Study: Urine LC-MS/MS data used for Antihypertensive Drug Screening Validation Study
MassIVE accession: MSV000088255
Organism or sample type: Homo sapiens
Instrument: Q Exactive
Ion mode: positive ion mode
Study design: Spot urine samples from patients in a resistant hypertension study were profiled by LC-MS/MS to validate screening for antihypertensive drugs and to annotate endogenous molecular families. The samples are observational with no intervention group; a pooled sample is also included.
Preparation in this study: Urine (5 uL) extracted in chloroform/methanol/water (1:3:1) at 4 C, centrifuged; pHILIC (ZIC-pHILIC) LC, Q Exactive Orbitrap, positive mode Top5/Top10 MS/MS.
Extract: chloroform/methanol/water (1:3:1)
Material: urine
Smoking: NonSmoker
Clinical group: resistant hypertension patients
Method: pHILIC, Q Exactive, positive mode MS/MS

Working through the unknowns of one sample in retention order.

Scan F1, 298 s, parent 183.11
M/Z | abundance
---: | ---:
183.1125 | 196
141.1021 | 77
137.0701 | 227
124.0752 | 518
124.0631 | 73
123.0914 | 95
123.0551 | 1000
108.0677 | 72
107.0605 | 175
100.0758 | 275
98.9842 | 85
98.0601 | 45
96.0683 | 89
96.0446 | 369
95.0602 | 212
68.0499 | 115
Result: Low-mass fragments fit 141.1021 C7H13N2O+, 123.0551 C6H7N2O+, 107.0605 C6H7N2+, 100.0758 C5H10NO+.

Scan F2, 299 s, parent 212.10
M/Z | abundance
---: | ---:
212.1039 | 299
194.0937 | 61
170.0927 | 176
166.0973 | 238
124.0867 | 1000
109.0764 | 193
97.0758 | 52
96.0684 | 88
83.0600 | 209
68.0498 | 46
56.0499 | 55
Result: Low-mass fragments fit 170.0927 C7H12N3O2+, 97.0758 C5H9N2+, 83.0600 C4H7N2+, 56.0499 C3H6N+.

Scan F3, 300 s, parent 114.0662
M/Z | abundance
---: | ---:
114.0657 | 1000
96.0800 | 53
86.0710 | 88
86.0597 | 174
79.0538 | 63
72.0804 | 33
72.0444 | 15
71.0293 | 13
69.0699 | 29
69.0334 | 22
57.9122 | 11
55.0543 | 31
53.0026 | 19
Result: Low-mass fragments fit 86.0710 C3H8N3+, 86.0597 C4H8NO+, 72.0444 C3H6NO+, 69.0699 C5H9+, 69.0334 C4H5O+, 55.0543 C4H7+.

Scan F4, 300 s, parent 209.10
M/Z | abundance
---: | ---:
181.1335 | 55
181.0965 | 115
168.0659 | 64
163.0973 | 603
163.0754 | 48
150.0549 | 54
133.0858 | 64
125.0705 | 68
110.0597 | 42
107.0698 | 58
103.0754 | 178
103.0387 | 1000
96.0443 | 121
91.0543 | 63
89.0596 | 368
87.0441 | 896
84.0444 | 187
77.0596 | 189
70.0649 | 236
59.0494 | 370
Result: Low-mass fragments fit 133.0858 C6H13O3+, 125.0705 C6H9N2O+, 107.0698 C4H11O3+, 103.0754 C5H11O2+, 103.0387 C4H7O3+, 96.0443 C5H6NO+, 91.0543 C7H7+, 89.0596 C4H9O2+, 84.0444 C4H6NO+, 77.0596 C3H9O2+, 70.0649 C4H8N+, 59.0494 C3H7O+. Possible markers: 89.0596 (polyethylene glycol unit), 84.0444 (glutamate or glutamine fragment), 70.0649 (proline immonium).

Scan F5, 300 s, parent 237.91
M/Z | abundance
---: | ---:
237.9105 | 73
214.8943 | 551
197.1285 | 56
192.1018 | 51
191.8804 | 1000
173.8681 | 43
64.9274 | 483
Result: Likely inorganic or metal-containing ion. (p = 0.80)

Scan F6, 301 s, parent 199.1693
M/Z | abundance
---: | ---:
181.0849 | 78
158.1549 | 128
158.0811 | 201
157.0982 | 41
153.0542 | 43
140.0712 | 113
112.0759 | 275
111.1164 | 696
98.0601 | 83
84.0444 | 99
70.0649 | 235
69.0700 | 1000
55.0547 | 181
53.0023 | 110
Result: Low-mass fragments fit 111.1164 C8H15+, 69.0700 C5H9+, 55.0547 C4H7+.

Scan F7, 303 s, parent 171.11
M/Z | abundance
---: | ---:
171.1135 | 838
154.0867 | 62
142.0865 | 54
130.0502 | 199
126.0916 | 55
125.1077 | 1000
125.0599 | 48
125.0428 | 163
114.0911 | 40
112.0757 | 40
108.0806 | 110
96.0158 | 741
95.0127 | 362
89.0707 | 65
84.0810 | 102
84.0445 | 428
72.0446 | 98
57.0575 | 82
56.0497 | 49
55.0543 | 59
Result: Low-mass fragments fit 89.0707 C3H9N2O+.

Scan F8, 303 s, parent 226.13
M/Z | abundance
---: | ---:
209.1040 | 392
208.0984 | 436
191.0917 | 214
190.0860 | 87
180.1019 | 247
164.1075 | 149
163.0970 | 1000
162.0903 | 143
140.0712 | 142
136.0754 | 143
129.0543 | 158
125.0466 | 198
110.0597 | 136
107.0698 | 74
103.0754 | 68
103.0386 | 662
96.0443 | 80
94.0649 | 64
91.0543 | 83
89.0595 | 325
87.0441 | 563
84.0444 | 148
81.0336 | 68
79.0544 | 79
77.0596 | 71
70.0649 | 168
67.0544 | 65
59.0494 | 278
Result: Low-mass fragments fit 164.1075 C10H14NO+, 163.0970 C7H15O4+, 107.0698 C4H11O3+, 103.0754 C5H11O2+, 94.0649 C6H8N+, 91.0543 C7H7+, 89.0595 C4H9O2+, 79.0544 C6H7+, 77.0596 C3H9O2+, 70.0649 C4H8N+, 67.0544 C5H7+, 59.0494 C3H7O+. Possible markers: 89.0595 (polyethylene glycol unit), 70.0649 (proline immonium).
